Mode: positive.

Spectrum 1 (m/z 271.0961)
91.0541 187 C7H7+
119.0494 223 C8H7O+
153.0699 181 C12H9+
155.0853 196 C12H11+
165.0698 674 C13H9+
181.0648 170 C13H9O+ (C3H6O3 lost)
183.0804 669 C13H11O+ (C3H4O3 lost)
193.0643 251 C14H9O+ (C2H6O3 lost)
211.0754 687 C14H11O2+ (C2H4O2 lost)
212.0805 61
221.0592 251 C15H9O2+ (CH6O2 lost)
239.0696 125 C15H11O3+ (CH4O lost)
242.0945 95 C15H14O3+•
271.0958 999 precursor
ID: [M+H]+ of C16H14O4; a weak lead is COc1cc(C=Cc2ccc(O)c(C=O)c2)ccc1O or something close to it. Likely class: Stilbenes. Observed at 2.6 min.
Chance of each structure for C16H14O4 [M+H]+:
  COc1cc(C=Cc2ccc(O)c(C=O)c2)ccc1O (0.12)
  COc1cc(C=Cc2ccc(O)cc2)cc(C=O)c1O (in silico) (0.05)
  something else (0.83)

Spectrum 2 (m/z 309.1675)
99.0441 40 C5H7O2+
109.0650 31 C7H9O+
121.0645 29 C8H9O+
123.0805 32 C8H11O+
143.0861 29 C11H11+
167.0696 34 C9H11O3+
181.1234 33
205.1222 40 C13H17O2+
208.9566 29
231.1380 33 C15H19O2+ (H7NaO3 lost)
251.0893 32 C11H16NaO5+ (C4H10 lost)
291.1589 47
295.7266 27
309.1671 999 precursor
ID: Ion formula probably C15H26NaO5+. A better scan would help confirm this. Observed at 2.7 min.

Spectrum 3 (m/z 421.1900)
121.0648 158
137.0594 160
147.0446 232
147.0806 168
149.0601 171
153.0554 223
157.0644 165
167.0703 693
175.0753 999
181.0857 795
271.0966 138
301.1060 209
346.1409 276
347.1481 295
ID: Low-mass fragments fit 167.0703 C9H11O3+, 121.0648 C8H9O+. Observed at 2.7 min.

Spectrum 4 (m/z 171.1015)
71.0494 743 C4H7O+
72.0446 433
83.0855 195 C6H11+ (C3H4O3 lost)
89.0707 459
101.0346 113
107.0855 621 C8H11+ (CH2O2 + H2O lost)
111.0442 135 C6H7O2+ (C3H8O lost)
125.0961 627 C8H13O+ (CH2O2 lost)
143.0860 553
143.1064 999 C8H15O2+ (CO lost)
148.9772 123
153.0910 339 C9H13O2+ (H2O lost)
156.0932 787
171.1020 162 precursor
ID: Likely formula C9H14O3 ([M+H]+, ion C9H15O3+). Observed at 2.7 min.

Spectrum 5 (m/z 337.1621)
61.0478 13
70.0448 16
183.0988 40 C8H16NaO3+
279.1184 22
287.2497 18
319.1520 35 C16H24NaO5+ (H2O lost)
337.1616 999 precursor
ID: Ion formula probably C16H26NaO6+. Observed at 2.7 min.

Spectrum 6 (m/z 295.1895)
69.0337 112 C4H5O+
71.0493 163 C4H7O+
81.0698 103 C6H9+
95.0852 107 C7H11+
121.1010 111 C9H13+
125.0596 341 C7H9O2+
127.1117 266 C8H15O+
155.1062 122 C9H15O2+
163.1113 174 C11H15O+
191.1059 173 C12H15O2+
209.1169 999 C12H17O3+ (C5H10O lost)
259.1294 185
277.1399 218
295.1861 76
ID: Likely formula C17H26O4 ([M+H]+, ion C17H27O4+). Observed at 2.8 min.

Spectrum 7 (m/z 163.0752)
93.0697 114 C7H9+ (C3H2O2 lost)
103.0543 95 C8H7+ (C2H4O2 lost)
107.0491 73 C7H7O+ (C3H4O lost)
107.0854 164 C8H11+ (C2O2 lost)
108.0443 128
113.9634 86
117.0697 120 C9H9+ (CH2O2 lost)
121.0649 87 C8H9O+ (C2H2O lost)
121.1011 100
131.0489 239 C9H7O+ (CH4O lost)
135.0802 145 C9H11O+ (CO lost)
136.0755 434
145.1012 186
163.0752 999 precursor
ID: Ion formula C10H11O2+; adduct and structure open. May be an in-source fragment. Observed at 2.8 min.

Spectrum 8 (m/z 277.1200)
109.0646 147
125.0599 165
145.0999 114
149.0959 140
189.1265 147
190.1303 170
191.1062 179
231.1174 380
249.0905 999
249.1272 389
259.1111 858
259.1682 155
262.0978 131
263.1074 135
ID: Low-mass fragments fit 149.0959 C10H13O+, 125.0599 C7H9O2+, 109.0646 C7H9O+. Observed at 2.8 min.

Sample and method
Species: Homo sapiens
Instrument: Q Exactive
Preparation in this study: Stool extracted with ethanol-water (9:1); reverse-phase C18 LC-MS/MS on a Q Exactive, positive electrospray mode, 5 uL injection.
Run details: method: C18 reverse phase, positive mode, Q Exactive; time: visit 2; material: stool; treatment: sleep restriction/sleep loss; extract: ethanol-water (9:1)
Study: ONR Primary - Stool
Accession: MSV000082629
